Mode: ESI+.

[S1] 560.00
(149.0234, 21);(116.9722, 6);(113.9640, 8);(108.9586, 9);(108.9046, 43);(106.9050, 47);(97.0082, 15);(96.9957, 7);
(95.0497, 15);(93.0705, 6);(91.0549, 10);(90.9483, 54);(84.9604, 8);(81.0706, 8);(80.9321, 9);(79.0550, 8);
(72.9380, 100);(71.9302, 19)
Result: Likely inorganic or metal-containing ion. This scan alone may not settle the call. RT 1558 s.

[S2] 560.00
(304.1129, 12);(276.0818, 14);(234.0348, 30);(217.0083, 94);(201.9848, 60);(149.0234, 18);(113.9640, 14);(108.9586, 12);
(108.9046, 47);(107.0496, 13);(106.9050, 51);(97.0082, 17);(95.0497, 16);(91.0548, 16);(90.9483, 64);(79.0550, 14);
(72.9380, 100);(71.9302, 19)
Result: Likely inorganic or metal-containing ion. This scan alone may not settle the call. RT 1569 s.

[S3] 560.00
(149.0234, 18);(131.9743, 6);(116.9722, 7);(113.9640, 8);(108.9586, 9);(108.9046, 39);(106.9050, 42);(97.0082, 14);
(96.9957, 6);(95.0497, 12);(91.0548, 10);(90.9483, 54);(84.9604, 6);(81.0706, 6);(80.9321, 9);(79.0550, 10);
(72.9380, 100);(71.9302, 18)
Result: Likely inorganic or metal-containing ion. This scan alone may not settle the call. RT 1560 s.

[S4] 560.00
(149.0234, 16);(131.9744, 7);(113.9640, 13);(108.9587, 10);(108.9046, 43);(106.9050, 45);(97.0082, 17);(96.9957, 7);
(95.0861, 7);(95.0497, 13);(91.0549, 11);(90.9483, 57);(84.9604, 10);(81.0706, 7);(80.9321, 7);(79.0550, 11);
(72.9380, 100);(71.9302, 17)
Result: Likely inorganic or metal-containing ion. This scan alone may not settle the call. RT 1557 s.

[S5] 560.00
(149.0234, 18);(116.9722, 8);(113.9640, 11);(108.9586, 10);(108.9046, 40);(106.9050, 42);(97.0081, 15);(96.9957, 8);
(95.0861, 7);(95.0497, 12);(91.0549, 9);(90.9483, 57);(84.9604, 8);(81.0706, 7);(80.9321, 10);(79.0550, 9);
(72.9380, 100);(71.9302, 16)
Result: Likely inorganic or metal-containing ion. This scan alone may not settle the call. RT 1563 s.

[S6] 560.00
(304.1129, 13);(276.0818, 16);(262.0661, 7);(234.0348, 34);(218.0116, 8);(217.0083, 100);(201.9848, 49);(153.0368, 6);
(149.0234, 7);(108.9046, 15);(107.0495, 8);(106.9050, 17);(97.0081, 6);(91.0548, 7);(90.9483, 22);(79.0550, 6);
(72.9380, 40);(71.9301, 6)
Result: Likely inorganic or metal-containing ion. This scan alone may not settle the call. RT 1572 s.

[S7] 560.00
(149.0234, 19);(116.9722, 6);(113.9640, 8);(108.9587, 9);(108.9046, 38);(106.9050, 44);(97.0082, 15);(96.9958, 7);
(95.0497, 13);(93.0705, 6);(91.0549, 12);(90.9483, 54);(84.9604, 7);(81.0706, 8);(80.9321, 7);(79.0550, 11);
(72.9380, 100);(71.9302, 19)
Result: Likely inorganic or metal-containing ion. This scan alone may not settle the call. RT 1561 s.

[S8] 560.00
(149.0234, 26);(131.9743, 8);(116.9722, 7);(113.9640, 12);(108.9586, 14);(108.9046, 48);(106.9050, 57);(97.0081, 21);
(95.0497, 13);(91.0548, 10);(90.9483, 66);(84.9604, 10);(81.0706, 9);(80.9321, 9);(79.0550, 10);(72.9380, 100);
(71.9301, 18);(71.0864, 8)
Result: Likely inorganic or metal-containing ion. This scan alone may not settle the call. RT 1566 s.

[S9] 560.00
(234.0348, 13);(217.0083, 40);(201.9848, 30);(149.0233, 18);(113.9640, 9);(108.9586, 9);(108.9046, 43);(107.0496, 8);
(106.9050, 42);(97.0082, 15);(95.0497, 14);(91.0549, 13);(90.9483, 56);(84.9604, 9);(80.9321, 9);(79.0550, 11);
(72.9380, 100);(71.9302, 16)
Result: Likely inorganic or metal-containing ion. This scan alone may not settle the call. RT 1568 s.

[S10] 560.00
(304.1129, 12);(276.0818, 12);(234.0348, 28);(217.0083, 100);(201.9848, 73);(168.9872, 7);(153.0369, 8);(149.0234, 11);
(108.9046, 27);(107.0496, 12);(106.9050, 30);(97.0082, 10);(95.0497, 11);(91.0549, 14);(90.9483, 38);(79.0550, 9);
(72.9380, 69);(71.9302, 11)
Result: Likely inorganic or metal-containing ion. This scan alone may not settle the call. RT 1571 s.

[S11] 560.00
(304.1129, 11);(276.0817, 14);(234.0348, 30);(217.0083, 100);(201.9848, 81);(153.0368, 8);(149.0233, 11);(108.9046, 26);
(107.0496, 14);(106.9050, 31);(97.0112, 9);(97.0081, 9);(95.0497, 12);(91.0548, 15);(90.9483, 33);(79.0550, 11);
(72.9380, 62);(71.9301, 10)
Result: Likely inorganic or metal-containing ion. This scan alone may not settle the call. RT 1573 s.

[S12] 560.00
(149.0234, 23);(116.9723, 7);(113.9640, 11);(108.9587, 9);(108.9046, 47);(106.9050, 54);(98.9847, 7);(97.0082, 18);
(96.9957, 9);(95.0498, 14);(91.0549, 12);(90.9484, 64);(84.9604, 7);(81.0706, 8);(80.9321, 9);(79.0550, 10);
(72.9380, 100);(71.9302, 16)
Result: Likely inorganic or metal-containing ion. This scan alone may not settle the call. RT 1556 s.

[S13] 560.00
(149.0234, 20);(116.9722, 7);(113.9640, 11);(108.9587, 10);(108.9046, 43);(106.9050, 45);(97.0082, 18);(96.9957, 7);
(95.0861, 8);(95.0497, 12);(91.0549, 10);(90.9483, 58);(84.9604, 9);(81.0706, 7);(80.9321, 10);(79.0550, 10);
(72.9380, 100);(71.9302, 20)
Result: Likely inorganic or metal-containing ion. This scan alone may not settle the call. RT 1565 s.

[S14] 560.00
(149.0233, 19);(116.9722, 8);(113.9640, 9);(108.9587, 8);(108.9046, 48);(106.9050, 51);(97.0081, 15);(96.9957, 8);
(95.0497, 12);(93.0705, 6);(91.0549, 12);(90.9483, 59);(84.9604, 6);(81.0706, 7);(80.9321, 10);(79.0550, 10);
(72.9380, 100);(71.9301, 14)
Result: Likely inorganic or metal-containing ion. This scan alone may not settle the call. RT 1562 s.

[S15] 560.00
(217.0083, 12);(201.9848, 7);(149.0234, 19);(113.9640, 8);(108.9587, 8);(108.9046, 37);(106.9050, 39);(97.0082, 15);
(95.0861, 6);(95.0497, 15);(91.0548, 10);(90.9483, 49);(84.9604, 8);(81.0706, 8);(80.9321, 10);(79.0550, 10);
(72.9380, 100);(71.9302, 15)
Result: Likely inorganic or metal-containing ion. This scan alone may not settle the call. RT 1567 s.

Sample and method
MS platform: Q Exactive
Sample: run type: standard
Dataset: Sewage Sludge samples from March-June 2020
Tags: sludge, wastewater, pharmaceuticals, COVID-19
